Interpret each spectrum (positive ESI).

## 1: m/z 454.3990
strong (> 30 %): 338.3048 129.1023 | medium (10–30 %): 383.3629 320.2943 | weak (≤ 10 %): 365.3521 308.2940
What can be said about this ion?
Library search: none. Ranked ion formulas (unconfirmed): C26H52N3O3+ 0.83. Top candidate: [M+H]+ of C26H51N3O3. Assuming C26H52N3O3+: assigned ions: 383.3629 C23H47N2O2+, 365.3521 C23H45N2O+, 338.3048 C21H40NO2+, 320.2943 C21H38NO+, 129.1023 C6H13N2O+. Elutes at 24.2 min.

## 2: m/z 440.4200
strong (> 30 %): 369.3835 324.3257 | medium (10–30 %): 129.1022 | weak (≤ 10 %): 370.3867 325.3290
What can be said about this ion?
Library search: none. Ranked ion formulas (unconfirmed): C26H54N3O2+ 0.79. Top candidate: [M+H]+ of C26H53N3O2. Assuming C26H54N3O2+: fragments: 369.3835 C23H49N2O+, 324.3257 C21H42NO+, 129.1022 C6H13N2O+. Elutes at 24.2 min.

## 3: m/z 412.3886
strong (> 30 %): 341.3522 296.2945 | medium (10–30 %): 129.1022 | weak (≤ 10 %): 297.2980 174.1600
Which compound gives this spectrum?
Ion formula probably C24H50N3O2+. Elutes at 24.2 min.
Assigned peaks: 129.1022 C6H13N2O+ | 174.1600 C8H20N3O+ | 296.2945 C19H38NO+ | 341.3522 C21H45N2O+

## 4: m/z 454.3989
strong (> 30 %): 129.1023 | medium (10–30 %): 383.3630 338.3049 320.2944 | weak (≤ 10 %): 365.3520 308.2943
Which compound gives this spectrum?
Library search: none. Ranked ion formulas (unconfirmed): C26H52N3O3+ 0.82. Top candidate: [M+H]+ of C26H51N3O3. Assuming C26H52N3O3+: fragment formulas: 383.3630 C23H47N2O2+, 365.3520 C23H45N2O+, 338.3049 C21H40NO2+, 320.2944 C21H38NO+, 308.2943 C20H38NO+, 129.1023 C6H13N2O+. Elutes at 24.2 min.

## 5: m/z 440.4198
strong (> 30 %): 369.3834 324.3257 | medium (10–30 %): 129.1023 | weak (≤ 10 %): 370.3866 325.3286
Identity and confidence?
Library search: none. Ranked ion formulas (unconfirmed): C26H54N3O2+ 0.79. Top candidate: [M+H]+ of C26H53N3O2. Assuming C26H54N3O2+: fragments: 369.3834 C23H49N2O+, 324.3257 C21H42NO+, 129.1023 C6H13N2O+. Elutes at 24.2 min.

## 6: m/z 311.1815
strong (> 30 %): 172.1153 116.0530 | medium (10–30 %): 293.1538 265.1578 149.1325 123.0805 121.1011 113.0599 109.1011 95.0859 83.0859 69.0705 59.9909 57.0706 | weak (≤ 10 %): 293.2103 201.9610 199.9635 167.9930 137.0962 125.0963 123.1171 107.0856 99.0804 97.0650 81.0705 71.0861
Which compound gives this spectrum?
Ion formula probably C15H28NaO5+. This ion alone may not settle the call. Elutes at 24.2 min.

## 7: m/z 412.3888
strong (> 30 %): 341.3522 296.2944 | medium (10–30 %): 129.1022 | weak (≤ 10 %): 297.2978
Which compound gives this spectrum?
Ion formula probably C24H50N3O2+. Elutes at 24.3 min.
Assigned peaks: 129.1022 C6H13N2O+ | 296.2944 C19H38NO+ | 341.3522 C21H45N2O+

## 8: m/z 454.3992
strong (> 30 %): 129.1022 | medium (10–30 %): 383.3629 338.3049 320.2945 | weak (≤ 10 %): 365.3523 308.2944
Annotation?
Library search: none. Ranked ion formulas (unconfirmed): C26H52N3O3+ 0.82. Top candidate: [M+H]+ of C26H51N3O3. Assuming C26H52N3O3+: main product ions: 383.3629 C23H47N2O2+, 365.3523 C23H45N2O+, 338.3049 C21H40NO2+, 320.2945 C21H38NO+, 308.2944 C20H38NO+, 129.1022 C6H13N2O+. Elutes at 24.3 min.

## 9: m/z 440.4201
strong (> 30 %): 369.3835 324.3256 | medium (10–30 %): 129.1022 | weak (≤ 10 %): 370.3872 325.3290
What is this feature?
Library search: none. Ranked ion formulas (unconfirmed): C26H54N3O2+ 0.79. Top candidate: [M+H]+ of C26H53N3O2. Assuming C26H54N3O2+: peaks explained: 369.3835 C23H49N2O+, 324.3256 C21H42NO+, 129.1022 C6H13N2O+. Elutes at 24.3 min.

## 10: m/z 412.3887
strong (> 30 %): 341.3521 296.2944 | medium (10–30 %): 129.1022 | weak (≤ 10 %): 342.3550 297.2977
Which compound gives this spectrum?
Ion formula probably C24H50N3O2+. Elutes at 24.3 min.
Assigned peaks: 129.1022 C6H13N2O+ | 296.2944 C19H38NO+ | 341.3521 C21H45N2O+

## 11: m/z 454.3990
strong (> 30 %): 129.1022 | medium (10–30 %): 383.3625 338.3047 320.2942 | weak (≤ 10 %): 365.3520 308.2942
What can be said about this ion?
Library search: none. Ranked ion formulas (unconfirmed): C26H52N3O3+ 0.82. Top candidate: [M+H]+ of C26H51N3O3. Assuming C26H52N3O3+: fragment formulas: 383.3625 C23H47N2O2+, 365.3520 C23H45N2O+, 338.3047 C21H40NO2+, 320.2942 C21H38NO+, 308.2942 C20H38NO+, 129.1022 C6H13N2O+. Elutes at 24.3 min.

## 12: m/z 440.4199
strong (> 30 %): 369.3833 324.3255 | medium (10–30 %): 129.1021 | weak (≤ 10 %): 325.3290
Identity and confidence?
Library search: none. Ranked ion formulas (unconfirmed): C26H54N3O2+ 0.79. Top candidate: [M+H]+ of C26H53N3O2. Assuming C26H54N3O2+: fragments: 369.3833 C23H49N2O+, 324.3255 C21H42NO+, 129.1021 C6H13N2O+. Elutes at 24.3 min.

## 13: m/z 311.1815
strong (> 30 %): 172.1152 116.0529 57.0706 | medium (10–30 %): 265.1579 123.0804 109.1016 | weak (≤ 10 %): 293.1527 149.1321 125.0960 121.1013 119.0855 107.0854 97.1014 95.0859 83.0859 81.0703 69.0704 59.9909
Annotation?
Ion formula probably C15H28NaO5+. This ion alone may not settle the call. Much of the strong signal is not assigned to this ion. Elutes at 24.3 min.

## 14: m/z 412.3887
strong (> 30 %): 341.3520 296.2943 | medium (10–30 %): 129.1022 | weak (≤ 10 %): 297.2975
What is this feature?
Ion formula probably C24H50N3O2+. Elutes at 24.3 min.
Assigned peaks: 129.1022 C6H13N2O+ | 296.2943 C19H38NO+ | 341.3520 C21H45N2O+

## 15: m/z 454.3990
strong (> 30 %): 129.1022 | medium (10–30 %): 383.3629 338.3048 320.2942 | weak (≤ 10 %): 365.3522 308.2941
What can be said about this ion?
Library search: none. Ranked ion formulas (unconfirmed): C26H52N3O3+ 0.49. Elutes at 24.3 min.

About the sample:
Source given for the study: environmental samples
Method: carboxylic derivatization
Data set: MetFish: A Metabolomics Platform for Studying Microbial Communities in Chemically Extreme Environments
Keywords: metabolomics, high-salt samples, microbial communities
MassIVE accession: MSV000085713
